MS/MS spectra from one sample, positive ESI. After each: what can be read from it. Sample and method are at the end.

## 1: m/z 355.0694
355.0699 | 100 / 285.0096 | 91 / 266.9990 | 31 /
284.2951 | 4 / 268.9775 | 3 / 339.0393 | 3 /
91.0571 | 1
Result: Reads as siloxane background ion. Retention 41.7 min.

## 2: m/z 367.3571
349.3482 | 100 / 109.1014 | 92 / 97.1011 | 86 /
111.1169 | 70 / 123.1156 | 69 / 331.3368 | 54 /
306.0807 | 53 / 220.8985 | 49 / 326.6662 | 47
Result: The ion is C24H47O2+. Retention 41.8 min.

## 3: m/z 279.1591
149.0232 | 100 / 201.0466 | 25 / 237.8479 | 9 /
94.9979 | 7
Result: Likely formula C16H22O4 ([M+H]+, ion C16H23O4+). Retention 42.0 min.
Peaks: m/z 149.0232 C8H5O3+
Candidates for C16H22O4 [M+H]+, with the chance of each: Diisobutyl phthalate, CC(C)COC(=O)c1ccccc1C(=O)OCC(C)C: 0.30; Dibutyl phthalate, CCCCOC(=O)c1ccccc1C(=O)OCCCC: 0.07; Octyl hydrogen phthalate, CCCCCCCCOC(=O)c1ccccc1C(=O)O: 0.06; MEHP, CCCCC(CC)COC(=O)c1ccccc1C(=O)O: 0.05; not listed: 0.52

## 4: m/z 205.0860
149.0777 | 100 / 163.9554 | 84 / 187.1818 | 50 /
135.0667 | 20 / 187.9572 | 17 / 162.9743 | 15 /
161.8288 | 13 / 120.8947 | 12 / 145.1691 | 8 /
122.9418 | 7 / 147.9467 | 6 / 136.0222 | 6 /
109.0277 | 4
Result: Reads as inorganic or metal-containing ion. A better scan would help confirm this. Retention 42.9 min.

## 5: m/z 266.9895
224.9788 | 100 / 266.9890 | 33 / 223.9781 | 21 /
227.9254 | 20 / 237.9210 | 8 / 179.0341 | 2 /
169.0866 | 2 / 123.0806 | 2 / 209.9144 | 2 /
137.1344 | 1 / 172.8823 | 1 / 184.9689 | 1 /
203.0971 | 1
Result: Reads as inorganic or metal-containing ion. Retention 43.1 min.

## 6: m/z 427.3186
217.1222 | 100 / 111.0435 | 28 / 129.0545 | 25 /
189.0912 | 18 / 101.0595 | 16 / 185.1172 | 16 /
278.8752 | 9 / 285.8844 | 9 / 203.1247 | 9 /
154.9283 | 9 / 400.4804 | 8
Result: Formula candidates: C26H44NaO3+ (69% of fragment height). By mass alone: 129.0545 C6H9O3+, 101.0595 C5H9O2+. Retention 43.4 min.

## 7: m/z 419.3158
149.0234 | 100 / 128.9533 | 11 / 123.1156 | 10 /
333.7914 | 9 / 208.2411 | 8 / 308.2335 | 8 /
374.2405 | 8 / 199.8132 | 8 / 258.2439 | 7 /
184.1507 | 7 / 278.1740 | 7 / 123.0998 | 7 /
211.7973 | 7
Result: Best ion formula, uncertain: C26H43O4+. Retention 43.8 min.
Peaks: m/z 149.0234 C8H5O3+

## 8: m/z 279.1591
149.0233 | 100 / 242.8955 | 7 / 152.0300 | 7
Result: Likely formula C16H22O4 ([M+H]+, ion C16H23O4+). Likely class: Benzene and substituted derivatives. Retention 44.1 min.
Peaks: m/z 149.0233 C8H5O3+
Candidates for C16H22O4 [M+H]+, with the chance of each: Dibutyl phthalate, CCCCOC(=O)c1ccccc1C(=O)OCCCC: 0.30; Diisobutyl phthalate, CC(C)COC(=O)c1ccccc1C(=O)OCC(C)C: 0.08; Octyl hydrogen phthalate, CCCCCCCCOC(=O)c1ccccc1C(=O)O: 0.07; not listed: 0.55

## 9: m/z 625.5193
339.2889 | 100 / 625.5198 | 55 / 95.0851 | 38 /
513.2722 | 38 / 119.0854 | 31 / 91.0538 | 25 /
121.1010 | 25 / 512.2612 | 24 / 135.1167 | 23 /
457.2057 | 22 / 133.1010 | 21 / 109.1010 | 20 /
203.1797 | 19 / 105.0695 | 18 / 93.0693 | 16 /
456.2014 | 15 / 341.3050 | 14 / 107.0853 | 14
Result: Likely formula C41H70O5 ([M+H-H2O]+, ion C41H69O4+). Likely class: Glycerolipids. A better scan would help confirm this. Retention 44.3 min.
Peaks: m/z 625.5198 precursor; m/z 341.3050 C21H41O3+; m/z 339.2889 C21H39O3+; m/z 203.1797 C15H23+; m/z 135.1167 C10H15+; m/z 133.1010 C10H13+; m/z 121.1010 C9H13+; m/z 119.0854 C9H11+; m/z 109.1010 C8H13+; m/z 107.0853 C8H11+; m/z 105.0695 C8H9+; m/z 95.0851 C7H11+; m/z 93.0693 C7H9+; m/z 91.0538 C7H7+

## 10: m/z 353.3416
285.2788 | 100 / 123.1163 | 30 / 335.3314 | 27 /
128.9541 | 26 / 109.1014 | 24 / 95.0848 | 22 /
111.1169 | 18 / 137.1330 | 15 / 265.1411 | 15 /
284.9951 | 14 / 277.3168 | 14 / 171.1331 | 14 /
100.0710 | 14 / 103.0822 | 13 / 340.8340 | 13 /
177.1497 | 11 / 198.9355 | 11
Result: Best ion formula, uncertain: C23H45O2+. Retention 44.6 min.
Peaks: m/z 335.3314 C23H43O+; m/z 285.2788 C18H37O2+; m/z 137.1330 C10H17+; m/z 123.1163 C9H15+; m/z 111.1169 C8H15+; m/z 109.1014 C8H13+; m/z 95.0848 C7H11+

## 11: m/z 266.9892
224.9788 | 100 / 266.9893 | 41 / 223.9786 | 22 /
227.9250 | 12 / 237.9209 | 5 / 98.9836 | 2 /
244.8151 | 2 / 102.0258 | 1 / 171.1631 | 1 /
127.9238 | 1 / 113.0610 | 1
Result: Reads as inorganic or metal-containing ion. Retention 44.7 min.

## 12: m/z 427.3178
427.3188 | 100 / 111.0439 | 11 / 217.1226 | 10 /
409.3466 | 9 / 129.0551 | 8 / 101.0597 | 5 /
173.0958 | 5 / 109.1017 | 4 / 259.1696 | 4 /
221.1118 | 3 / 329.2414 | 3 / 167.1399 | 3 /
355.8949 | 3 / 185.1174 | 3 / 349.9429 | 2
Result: By mass alone: 129.0551 C6H9O3+, 111.0439 C6H7O2+, 101.0597 C5H9O2+. Retention 44.9 min.

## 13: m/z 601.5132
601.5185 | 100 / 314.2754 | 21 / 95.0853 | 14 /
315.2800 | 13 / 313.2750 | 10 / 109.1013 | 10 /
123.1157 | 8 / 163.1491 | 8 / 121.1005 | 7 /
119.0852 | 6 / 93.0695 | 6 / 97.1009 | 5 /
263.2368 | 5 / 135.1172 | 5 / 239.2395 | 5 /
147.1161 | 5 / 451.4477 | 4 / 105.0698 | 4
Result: By mass alone: 135.1172 C10H15+, 121.1005 C9H13+, 119.0852 C9H11+, 109.1013 C8H13+, 105.0698 C8H9+, 97.1009 C7H13+, 95.0853 C7H11+, 93.0695 C7H9+. Retention 45.0 min.

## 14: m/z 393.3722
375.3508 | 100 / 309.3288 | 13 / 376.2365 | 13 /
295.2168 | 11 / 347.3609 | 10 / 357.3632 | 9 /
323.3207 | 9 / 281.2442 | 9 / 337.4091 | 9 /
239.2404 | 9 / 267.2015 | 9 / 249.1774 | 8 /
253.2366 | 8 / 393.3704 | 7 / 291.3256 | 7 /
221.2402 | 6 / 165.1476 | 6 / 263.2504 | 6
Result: Best ion formula, uncertain: C26H49O2+. A better scan would help confirm this. Much of the strong signal is not assigned to this ion. Retention 45.1 min.

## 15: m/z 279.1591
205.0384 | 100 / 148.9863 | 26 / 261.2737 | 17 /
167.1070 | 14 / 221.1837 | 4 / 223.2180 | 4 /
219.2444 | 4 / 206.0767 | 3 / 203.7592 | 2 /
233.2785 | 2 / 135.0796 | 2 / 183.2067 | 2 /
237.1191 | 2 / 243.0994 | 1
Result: Best ion formula, uncertain: C16H23O4+. Much of the strong signal is not assigned to this ion. Retention 45.2 min.

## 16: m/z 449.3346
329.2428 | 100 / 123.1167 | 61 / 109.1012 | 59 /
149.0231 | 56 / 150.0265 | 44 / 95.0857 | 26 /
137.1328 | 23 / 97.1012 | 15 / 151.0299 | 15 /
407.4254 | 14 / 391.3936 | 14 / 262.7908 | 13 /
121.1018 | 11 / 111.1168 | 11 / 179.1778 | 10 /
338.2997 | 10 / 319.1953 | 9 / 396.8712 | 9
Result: By mass alone: 137.1328 C10H17+, 123.1167 C9H15+, 111.1168 C8H15+, 109.1012 C8H13+, 97.1012 C7H13+, 95.0857 C7H11+. Retention 45.2 min.

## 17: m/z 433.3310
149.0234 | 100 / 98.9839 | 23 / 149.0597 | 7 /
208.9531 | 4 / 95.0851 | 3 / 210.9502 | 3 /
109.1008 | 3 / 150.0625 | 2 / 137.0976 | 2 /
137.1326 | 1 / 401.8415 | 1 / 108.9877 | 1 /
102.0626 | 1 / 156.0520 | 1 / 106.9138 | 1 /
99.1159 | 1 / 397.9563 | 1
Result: Best ion formula, uncertain: C27H45O4+. Retention 45.5 min.
Peaks: m/z 149.0597 C9H9O2+; m/z 149.0234 C8H5O3+
Candidates for C27H44O4 [M+H]+, with the chance of each: 2-O-decyl 1-O-nonyl benzene-1,2-dicarboxylate, CCCCCCCCCCOC(=O)c1ccccc1C(=O)OCCCCCCCCC: 0.16; not listed: 0.84

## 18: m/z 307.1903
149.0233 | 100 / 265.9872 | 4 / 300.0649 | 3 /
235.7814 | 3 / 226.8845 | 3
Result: [M+H]+ of C18H26O4; a weak lead is Dipentyl phthalate, CCCCCOC(=O)c1ccccc1C(=O)OCCCCC or something close to it. Retention 45.8 min.
Peaks: m/z 149.0233 C8H5O3+
Candidates for C18H26O4 [M+H]+, with the chance of each: Dipentyl phthalate, CCCCCOC(=O)c1ccccc1C(=O)OCCCCC: 0.39; 2-{[(6-ethyloctyl)oxy]carbonyl}benzoic acid, CCC(CC)CCCCCOC(=O)c1ccccc1C(=O)O: 0.05; Monoisodecyl phthalate, CC(C)CCCCCCCOC(=O)c1ccccc1C(=O)O: 0.04; not listed: 0.52

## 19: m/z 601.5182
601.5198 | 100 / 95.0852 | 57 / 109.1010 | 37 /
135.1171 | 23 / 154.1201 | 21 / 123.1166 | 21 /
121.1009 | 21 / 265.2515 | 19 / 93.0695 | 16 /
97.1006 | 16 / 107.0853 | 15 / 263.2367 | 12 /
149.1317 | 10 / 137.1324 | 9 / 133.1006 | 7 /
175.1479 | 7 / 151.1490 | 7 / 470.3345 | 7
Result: Likely formula C39H70O5 ([M+H-H2O]+, ion C39H69O4+). Retention 45.9 min.
Peaks: m/z 601.5198 precursor; m/z 265.2515 C18H33O+; m/z 263.2367 C18H31O+; m/z 175.1479 C13H19+; m/z 151.1490 C11H19+; m/z 149.1317 C11H17+; m/z 137.1324 C10H17+; m/z 135.1171 C10H15+; m/z 133.1006 C10H13+; m/z 123.1166 C9H15+; m/z 121.1009 C9H13+; m/z 109.1010 C8H13+; m/z 107.0853 C8H11+; m/z 97.1006 C7H13+; m/z 95.0852 C7H11+; m/z 93.0695 C7H9+

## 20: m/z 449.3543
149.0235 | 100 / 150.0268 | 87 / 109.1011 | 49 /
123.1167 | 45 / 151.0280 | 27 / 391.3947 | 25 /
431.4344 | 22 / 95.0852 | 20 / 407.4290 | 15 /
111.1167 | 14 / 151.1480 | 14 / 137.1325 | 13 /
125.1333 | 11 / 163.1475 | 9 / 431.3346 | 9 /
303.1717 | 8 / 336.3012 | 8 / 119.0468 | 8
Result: By mass alone: 163.1475 C12H19+, 151.1480 C11H19+, 137.1325 C10H17+, 123.1167 C9H15+, 111.1167 C8H15+, 109.1011 C8H13+, 95.0852 C7H11+. Retention 46.2 min.

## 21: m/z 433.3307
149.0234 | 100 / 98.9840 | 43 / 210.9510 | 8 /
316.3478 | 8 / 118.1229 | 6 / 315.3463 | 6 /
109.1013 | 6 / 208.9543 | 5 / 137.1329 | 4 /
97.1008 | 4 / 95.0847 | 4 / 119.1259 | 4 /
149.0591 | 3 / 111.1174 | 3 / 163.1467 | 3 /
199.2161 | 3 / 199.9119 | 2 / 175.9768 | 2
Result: Best ion formula, uncertain: C27H45O4+. Retention 46.5 min.
Peaks: m/z 149.0234 C8H5O3+; m/z 137.1329 C10H17+; m/z 109.1013 C8H13+
Candidates for C27H44O4 [M+H]+, with the chance of each: 2-O-decyl 1-O-nonyl benzene-1,2-dicarboxylate, CCCCCCCCCCOC(=O)c1ccccc1C(=O)OCCCCCCCCC: 0.16; not listed: 0.84

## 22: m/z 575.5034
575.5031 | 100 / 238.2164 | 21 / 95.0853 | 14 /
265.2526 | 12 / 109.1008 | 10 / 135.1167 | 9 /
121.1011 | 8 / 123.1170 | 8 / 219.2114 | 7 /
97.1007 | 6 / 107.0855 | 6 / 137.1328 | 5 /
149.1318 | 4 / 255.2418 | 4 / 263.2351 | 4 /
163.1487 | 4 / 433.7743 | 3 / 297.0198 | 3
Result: Best ion formula, uncertain: C37H67O4+. Retention 46.8 min.
Peaks: m/z 575.5031 precursor; m/z 265.2526 C18H33O+; m/z 219.2114 C16H27+; m/z 163.1487 C12H19+; m/z 149.1318 C11H17+; m/z 137.1328 C10H17+; m/z 135.1167 C10H15+; m/z 123.1170 C9H15+; m/z 121.1011 C9H13+; m/z 109.1008 C8H13+; m/z 107.0855 C8H11+; m/z 97.1007 C7H13+; m/z 95.0853 C7H11+

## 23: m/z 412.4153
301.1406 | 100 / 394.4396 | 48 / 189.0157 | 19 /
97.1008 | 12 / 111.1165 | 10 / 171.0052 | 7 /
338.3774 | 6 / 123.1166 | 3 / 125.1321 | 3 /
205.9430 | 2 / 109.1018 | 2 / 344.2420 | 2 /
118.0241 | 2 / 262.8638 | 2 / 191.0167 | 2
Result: Best ion formula, uncertain: C26H54NO2+. A better scan would help confirm this. Much of the strong signal is not assigned to this ion. Retention 47.0 min.

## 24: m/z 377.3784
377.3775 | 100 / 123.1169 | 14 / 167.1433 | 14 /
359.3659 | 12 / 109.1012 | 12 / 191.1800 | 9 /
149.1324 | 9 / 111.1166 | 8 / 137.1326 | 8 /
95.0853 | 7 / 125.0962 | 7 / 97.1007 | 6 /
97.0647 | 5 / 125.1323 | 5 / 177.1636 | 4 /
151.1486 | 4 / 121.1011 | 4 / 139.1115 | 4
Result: Best ion formula, uncertain: C26H49O+. A better scan would help confirm this. Retention 47.0 min.
Peaks: m/z 377.3775 precursor; m/z 359.3659 C26H47+; m/z 191.1800 C14H23+; m/z 177.1636 C13H21+; m/z 167.1433 C11H19O+; m/z 151.1486 C11H19+; m/z 149.1324 C11H17+; m/z 139.1115 C9H15O+; m/z 137.1326 C10H17+; m/z 125.1323 C9H17+; m/z 125.0962 C8H13O+; m/z 123.1169 C9H15+; m/z 121.1011 C9H13+; m/z 111.1166 C8H15+; m/z 109.1012 C8H13+; m/z 97.1007 C7H13+; m/z 97.0647 C6H9O+; m/z 95.0853 C7H11+

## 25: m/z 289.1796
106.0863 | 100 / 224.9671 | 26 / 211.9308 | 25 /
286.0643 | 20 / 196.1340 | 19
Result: Best ion formula, uncertain: C18H25O3+. This ion alone may not settle the call. Retention 47.1 min.

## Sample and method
Organism: Homo sapiens
Mass spectrometer: LTQ Orbitrap Velos
Sample metadata: time: 0 h; treatment: icMERS-CoV infection; material: primary lung fibroblasts; method: lipidomics LC-MS/MS, positive mode, HSS T3, LTQ Orbitrap Velos
Study: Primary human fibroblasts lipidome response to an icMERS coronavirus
